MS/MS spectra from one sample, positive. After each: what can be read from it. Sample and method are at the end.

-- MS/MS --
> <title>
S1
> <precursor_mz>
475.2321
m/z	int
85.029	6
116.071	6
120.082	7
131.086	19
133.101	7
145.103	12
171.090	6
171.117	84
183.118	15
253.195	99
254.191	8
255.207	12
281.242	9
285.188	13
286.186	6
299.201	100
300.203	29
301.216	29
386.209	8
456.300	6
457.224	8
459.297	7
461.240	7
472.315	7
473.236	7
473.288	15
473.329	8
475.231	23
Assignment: Likely formula C26H34O8 ([M+H]+, ion C26H35O8+). (p = 0.72). Elutes at 6.3 min.
Peak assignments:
- 85.029 = C4H5O2+
- 131.086 = C10H11+
- 133.101 = C10H13+
- 171.117 = C13H15+
- 253.195 = C19H25+
- 299.201 = C20H27O2+
- 301.216 = C20H29O2+
- 457.224 = C26H33O7+
- 475.231 = C26H35O8+ precursor

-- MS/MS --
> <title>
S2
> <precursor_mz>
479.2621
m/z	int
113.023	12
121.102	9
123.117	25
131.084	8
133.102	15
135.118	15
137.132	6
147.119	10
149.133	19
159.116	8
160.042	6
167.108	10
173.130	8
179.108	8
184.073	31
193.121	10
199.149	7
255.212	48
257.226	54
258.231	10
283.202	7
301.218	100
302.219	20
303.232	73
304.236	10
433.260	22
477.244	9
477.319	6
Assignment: Losses from the precursor: C6H8O6 to 303.232. Fragments with one fitting formula: 159.116 C12H15+, 149.133 C11H17+, 137.132 C10H17+, 123.117 C9H15+, 121.102 C9H13+, 113.023 C5H5O3+. Elutes at 6.9 min.

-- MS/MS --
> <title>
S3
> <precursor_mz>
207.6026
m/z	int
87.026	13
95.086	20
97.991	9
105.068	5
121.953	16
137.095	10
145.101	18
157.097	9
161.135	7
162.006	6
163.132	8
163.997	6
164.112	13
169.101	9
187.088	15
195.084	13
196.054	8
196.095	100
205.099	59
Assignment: Not annotated. Elutes at 5.9 min.

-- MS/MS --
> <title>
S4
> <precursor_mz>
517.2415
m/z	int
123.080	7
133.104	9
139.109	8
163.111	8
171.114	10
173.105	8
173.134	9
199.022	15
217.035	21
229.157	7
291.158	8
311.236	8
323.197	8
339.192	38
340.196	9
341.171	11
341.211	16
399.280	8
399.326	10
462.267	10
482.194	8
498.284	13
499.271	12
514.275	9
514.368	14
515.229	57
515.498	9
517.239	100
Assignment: Losses from the precursor: C6H8O6 to 341.211. Elutes at 5.9 min.

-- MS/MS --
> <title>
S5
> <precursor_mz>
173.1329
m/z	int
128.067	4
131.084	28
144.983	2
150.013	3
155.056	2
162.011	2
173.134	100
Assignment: Best ion formula, uncertain: C13H17+. Possibly formed in the source. Elutes at 6.6 min.

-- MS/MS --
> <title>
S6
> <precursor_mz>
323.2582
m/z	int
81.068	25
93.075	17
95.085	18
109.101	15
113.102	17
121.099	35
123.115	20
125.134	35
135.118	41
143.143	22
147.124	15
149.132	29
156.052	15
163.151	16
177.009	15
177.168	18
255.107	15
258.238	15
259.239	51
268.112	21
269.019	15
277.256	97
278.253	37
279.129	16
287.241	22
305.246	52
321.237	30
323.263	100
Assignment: Fragments with one fitting formula: 149.132 C11H17+, 147.124 C5H15N4O+, 143.143 C9H19O+, 109.101 C8H13+, 95.085 C7H11+. Elutes at 7.0 min.

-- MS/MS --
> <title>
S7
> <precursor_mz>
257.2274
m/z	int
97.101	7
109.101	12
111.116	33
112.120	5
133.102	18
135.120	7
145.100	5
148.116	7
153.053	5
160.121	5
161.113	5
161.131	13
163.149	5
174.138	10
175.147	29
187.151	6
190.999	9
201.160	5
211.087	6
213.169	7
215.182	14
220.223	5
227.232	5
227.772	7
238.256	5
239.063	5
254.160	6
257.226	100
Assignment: Best ion formula, uncertain: C19H29+. A better scan would help confirm this. Elutes at 7.0 min.

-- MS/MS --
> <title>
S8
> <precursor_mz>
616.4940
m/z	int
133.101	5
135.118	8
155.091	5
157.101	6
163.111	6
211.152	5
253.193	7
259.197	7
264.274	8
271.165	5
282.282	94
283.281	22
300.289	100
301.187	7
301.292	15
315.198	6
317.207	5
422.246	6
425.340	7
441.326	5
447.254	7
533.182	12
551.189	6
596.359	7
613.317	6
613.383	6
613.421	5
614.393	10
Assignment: Ion formula C38H66NO5+; adduct and structure open. Elutes at 7.0 min.

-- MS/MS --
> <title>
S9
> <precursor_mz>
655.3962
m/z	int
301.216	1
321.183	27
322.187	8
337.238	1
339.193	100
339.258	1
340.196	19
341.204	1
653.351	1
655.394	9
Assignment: Best ion formula, uncertain: C40H56NaO6+. (p = 0.75). Elutes at 6.9 min.
Peak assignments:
- 321.183 = C20H26NaO2+
- 339.193 = C20H28NaO3+
- 655.394 = C40H56NaO6+ precursor

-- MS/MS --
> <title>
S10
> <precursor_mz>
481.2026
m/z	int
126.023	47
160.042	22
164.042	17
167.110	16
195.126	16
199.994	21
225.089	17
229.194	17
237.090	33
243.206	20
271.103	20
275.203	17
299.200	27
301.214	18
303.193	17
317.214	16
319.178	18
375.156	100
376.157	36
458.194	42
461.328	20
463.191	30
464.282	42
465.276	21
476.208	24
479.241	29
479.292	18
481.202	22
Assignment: Losses from the precursor: H2O to 463.191. Elutes at 6.0 min.

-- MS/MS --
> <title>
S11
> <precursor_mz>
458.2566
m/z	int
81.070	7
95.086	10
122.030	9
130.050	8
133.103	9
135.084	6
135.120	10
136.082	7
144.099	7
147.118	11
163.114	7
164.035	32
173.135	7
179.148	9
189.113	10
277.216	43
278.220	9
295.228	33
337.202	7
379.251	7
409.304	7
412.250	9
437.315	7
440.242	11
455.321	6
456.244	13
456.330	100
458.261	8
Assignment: Best ion formula, uncertain: C23H40NO6S+. Elutes at 6.2 min.

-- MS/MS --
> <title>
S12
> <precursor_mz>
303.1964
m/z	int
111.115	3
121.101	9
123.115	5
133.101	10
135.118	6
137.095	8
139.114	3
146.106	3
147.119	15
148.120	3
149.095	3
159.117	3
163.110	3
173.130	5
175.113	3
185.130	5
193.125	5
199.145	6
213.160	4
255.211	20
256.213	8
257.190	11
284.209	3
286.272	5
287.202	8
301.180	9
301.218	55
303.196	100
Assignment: Losses from the precursor: CH2O2 to 257.190. Fragments with one fitting formula: 159.117 C12H15+, 135.118 C10H15+, 133.101 C10H13+, 121.101 C9H13+. Elutes at 6.3 min.

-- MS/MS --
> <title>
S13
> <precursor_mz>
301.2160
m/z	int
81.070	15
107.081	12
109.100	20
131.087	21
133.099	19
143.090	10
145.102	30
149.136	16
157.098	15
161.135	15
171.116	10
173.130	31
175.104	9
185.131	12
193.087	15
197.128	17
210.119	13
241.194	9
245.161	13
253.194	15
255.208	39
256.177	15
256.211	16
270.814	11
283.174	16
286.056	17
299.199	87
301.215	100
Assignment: Ion formula C20H29O2+; adduct and structure open. Elutes at 5.7 min.

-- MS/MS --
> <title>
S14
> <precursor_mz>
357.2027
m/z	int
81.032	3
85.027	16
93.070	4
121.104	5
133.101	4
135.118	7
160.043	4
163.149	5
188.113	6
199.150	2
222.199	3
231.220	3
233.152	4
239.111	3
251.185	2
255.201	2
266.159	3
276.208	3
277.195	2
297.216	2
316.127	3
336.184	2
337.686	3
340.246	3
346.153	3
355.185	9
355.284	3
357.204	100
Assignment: Best ion formula, uncertain: C20H30NaO4+. This ion alone may not settle the call. Elutes at 6.1 min.

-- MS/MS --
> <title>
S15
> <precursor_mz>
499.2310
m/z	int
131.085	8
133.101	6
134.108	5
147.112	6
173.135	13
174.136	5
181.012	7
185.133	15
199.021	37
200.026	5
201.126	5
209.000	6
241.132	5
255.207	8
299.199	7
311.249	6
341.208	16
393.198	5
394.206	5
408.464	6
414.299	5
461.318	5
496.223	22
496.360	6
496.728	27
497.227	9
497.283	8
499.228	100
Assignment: Best ion formula, uncertain: C26H36NaO8+. Elutes at 6.6 min.

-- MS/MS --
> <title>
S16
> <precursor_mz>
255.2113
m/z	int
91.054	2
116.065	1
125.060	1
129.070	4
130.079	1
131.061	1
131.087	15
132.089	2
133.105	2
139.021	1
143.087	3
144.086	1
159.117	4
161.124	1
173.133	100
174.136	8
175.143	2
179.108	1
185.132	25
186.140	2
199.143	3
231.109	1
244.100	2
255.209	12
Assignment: Best ion formula, uncertain: C19H27+. Possibly formed in the source. (p = 0.74). Elutes at 6.6 min.
Peak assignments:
- 173.133 = C13H17+
- 185.132 = C14H17+
- 255.209 = C19H27+ precursor

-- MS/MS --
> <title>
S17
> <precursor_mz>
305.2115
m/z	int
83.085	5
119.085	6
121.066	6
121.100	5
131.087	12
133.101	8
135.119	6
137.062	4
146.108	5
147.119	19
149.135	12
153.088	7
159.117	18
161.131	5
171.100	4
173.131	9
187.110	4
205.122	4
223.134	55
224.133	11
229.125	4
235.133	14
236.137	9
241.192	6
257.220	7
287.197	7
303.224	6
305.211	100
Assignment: Best ion formula, uncertain: C19H29O3+. (p = 0.74). Elutes at 5.5 min.
Peak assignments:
- 119.085 = C9H11+
- 131.087 = C10H11+
- 133.101 = C10H13+
- 159.117 = C12H15+
- 205.122 = C13H17O2+
- 223.134 = C13H19O3+
- 235.133 = C14H19O3+
- 305.211 = C19H29O3+ precursor

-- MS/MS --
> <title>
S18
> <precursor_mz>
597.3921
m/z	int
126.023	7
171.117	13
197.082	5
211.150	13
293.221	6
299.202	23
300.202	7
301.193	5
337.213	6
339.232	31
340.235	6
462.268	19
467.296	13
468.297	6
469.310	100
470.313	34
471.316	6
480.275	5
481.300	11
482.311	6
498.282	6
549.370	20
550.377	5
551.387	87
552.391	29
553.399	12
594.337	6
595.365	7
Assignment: Losses from the precursor: CH2O2 to 551.387. Fragments with one fitting formula: 171.117 C13H15+. Elutes at 5.9 min.

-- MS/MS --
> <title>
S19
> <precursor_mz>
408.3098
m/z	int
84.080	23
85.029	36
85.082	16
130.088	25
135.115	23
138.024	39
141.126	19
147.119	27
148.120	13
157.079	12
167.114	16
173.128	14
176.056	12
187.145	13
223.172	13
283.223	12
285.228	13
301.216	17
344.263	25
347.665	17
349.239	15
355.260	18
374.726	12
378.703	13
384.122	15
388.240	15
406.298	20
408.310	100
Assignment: Best ion formula, uncertain: C24H42NO4+. Much of the strong signal is not assigned to this ion. Elutes at 7.0 min.

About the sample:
Source: Mus musculus
Instrument: maXis
Preparation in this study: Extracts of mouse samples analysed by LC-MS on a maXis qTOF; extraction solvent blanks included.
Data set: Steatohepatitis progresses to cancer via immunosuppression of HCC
